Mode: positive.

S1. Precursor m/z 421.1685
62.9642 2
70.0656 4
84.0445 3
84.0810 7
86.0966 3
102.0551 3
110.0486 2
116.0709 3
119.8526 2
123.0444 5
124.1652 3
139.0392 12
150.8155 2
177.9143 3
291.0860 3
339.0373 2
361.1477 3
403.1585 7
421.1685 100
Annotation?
Best ion formula, uncertain: C20H23F2N4O4+. Likely class: Quinolines and derivatives. (p = 0.66). Retention 118 s.
Peak formulas, by exact mass: 70.0656: C4H8N+; 84.0445: C4H6NO+; 84.0810: C5H10N+; 86.0966: C5H12N+; 102.0551: C4H8NO2+; 116.0709: C5H10NO2+; 123.0444: C7H7O2+; 139.0392: C7H7O3+; 291.0860: C19H11F2N+•; 361.1477: C18H19F2N4O2+ loss of C2H4O2; 403.1585: C20H21F2N4O3+ loss of H2O; 421.1685: C20H23F2N4O4+ precursor
Ranked candidates for C20H22F2N4O4 [M+H]+: CC(N)C(=O)NC1CCN(c2c(F)cc3c(=O)c(C(=O)O)cn(C4CC4)c3c2F)C1 (0.44); something else (0.56)

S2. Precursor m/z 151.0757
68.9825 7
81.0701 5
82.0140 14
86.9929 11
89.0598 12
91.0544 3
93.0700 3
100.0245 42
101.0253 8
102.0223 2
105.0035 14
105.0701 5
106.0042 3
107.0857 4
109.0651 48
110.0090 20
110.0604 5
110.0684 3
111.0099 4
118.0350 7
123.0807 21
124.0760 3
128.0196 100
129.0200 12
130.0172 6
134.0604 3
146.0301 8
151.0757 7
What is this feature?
The ion is C9H11O2+. Much of the strong signal is not assigned to this ion. Retention 116 s.

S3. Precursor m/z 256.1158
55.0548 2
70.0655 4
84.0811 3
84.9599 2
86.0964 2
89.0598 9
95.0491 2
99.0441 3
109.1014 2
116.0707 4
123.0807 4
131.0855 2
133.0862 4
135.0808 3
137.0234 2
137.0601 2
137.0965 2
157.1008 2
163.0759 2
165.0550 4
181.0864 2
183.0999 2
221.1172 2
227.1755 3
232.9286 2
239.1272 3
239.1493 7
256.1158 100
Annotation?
[M+Na]+ of C10H19NO5; best candidate, uncertain: Hopantenic acid, CC(C)(CO)C(O)C(=O)NCCCC(=O)O. This scan alone may not settle the call. (p = 0.54). Retention 116 s.
Peak formulas, by exact mass: 55.0548: C4H7+; 70.0655: C4H8N+; 84.0811: C5H10N+; 86.0964: C5H12N+; 89.0598: C4H9O2+; 95.0491: C6H7O+; 99.0441: C5H7O2+; 109.1014: C8H13+; 116.0707: C5H10NO2+; 123.0807: C8H11O+; 131.0855: C10H11+; 133.0862: C6H13O3+; 135.0808: C9H11O+; 137.0234: C7H5O3+; 137.0601: C8H9O2+; 137.0965: C9H13O+; 163.0759: C10H11O2+ loss of H8NNaO3; 165.0550: C9H9O3+ loss of CH10NNaO2; 181.0864: C10H13O3+ loss of H6NNaO2; 183.0999: C8H16NaO3+ loss of C2H3NO2; 256.1158: C10H19NNaO5+ precursor
Ranked candidates for C10H19NO5 [M+Na]+: Hopantenic acid, CC(C)(CO)C(O)C(=O)NCCCC(=O)O (0.54); something else (0.46)

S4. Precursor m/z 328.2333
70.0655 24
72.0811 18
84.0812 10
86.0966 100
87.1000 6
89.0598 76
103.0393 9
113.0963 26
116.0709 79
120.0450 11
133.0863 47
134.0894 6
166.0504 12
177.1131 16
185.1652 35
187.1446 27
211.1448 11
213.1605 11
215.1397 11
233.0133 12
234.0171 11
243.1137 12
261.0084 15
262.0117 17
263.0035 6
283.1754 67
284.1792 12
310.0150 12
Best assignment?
Best ion formula, uncertain: C14H34NO7+. (p = 0.70). Retention 117 s.
Peak formulas, by exact mass: 89.0598: C4H9O2+; 103.0393: C4H7O3+; 113.0963: C7H13O+; 133.0863: C6H13O3+; 177.1131: C8H17O4+; 283.1754: C12H27O7+ loss of C2H7N

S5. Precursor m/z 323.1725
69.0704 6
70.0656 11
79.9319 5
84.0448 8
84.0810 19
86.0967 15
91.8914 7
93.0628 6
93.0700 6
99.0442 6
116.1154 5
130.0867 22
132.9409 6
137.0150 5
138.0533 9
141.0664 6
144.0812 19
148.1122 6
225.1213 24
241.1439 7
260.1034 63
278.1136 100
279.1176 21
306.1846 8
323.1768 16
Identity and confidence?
Mass differences fit C2H7N to 278.1136. Fragments with one fitting formula: 148.1122 C10H14N+, 144.0812 C10H10N+, 141.0664 C6H9N2O2+, 130.0867 C6H12NO2+, 99.0442 C5H7O2+, 93.0700 C7H9+, 86.0967 C5H12N+, 84.0810 C5H10N+, 84.0448 C4H6NO+, 70.0656 C4H8N+, 69.0704 C5H9+. Formula: undetermined. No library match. Retention 115 s.

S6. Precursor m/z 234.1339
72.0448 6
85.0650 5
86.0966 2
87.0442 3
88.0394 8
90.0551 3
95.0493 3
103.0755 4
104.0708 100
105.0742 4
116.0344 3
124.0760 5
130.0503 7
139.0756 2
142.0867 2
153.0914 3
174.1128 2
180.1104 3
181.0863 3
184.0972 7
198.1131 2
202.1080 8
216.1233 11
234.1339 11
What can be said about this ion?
[M+H]+ of C10H19NO5; best candidate, uncertain: Methyl pantothenate, COC(=O)CCNC(=O)C(O)C(C)(C)CO. Likely class: Carboxylic acids and derivatives. (p = 0.65). Retention 114 s.
Peak formulas, by exact mass: 72.0448: C3H6NO+; 85.0650: C5H9O+; 88.0394: C3H6NO2+; 104.0708: C4H10NO2+; 124.0760: C7H10NO+; 130.0503: C5H8NO3+; 184.0972: C9H14NO3+ loss of CH6O2; 202.1080: C9H16NO4+ loss of CH4O; 216.1233: C10H18NO4+ loss of H2O; 234.1339: C10H20NO5+ precursor
Ranked candidates for C10H19NO5 [M+H]+: Methyl pantothenate, COC(=O)CCNC(=O)C(O)C(C)(C)CO (0.65); something else (0.35)

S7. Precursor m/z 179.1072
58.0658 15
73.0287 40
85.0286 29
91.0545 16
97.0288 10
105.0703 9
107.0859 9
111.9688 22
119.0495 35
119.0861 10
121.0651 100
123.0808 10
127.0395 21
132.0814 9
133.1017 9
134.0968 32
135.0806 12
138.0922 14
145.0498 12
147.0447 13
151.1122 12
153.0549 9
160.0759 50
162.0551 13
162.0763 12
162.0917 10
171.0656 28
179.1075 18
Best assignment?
Mass differences fit CO to 151.1122, C2H4O2 to 119.0861. Fragments with one fitting formula: 151.1122 C10H15O+, 135.0806 C9H11O+, 134.0968 C9H12N+, 133.1017 C10H13+, 132.0814 C9H10N+, 123.0808 C8H11O+, 121.0651 C8H9O+, 119.0861 C9H11+, 107.0859 C8H11+, 105.0703 C8H9+, 97.0288 C5H5O2+, 91.0545 C7H7+, 85.0286 C4H5O2+, 73.0287 C3H5O2+, 58.0658 C3H8N+. Formula: undetermined. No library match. Retention 117 s.

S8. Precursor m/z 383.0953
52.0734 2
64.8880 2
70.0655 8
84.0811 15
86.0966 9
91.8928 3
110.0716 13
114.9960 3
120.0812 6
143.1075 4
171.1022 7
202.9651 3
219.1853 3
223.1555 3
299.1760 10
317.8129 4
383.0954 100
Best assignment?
Fragments with one fitting formula: 171.1022 C9H15O3+, 143.1075 C8H15O2+, 120.0812 C8H10N+, 110.0716 C5H8N3+, 86.0966 C5H12N+, 84.0811 C5H10N+, 70.0655 C4H8N+. Formula: undetermined. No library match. Retention 118 s.

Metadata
Sample origin: Homo sapiens
MS platform: Q Exactive
Study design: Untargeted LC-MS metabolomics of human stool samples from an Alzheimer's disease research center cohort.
Material: stool
Study: U19 Stanford ADRC Samples
Tags: metabolomics, stool samples
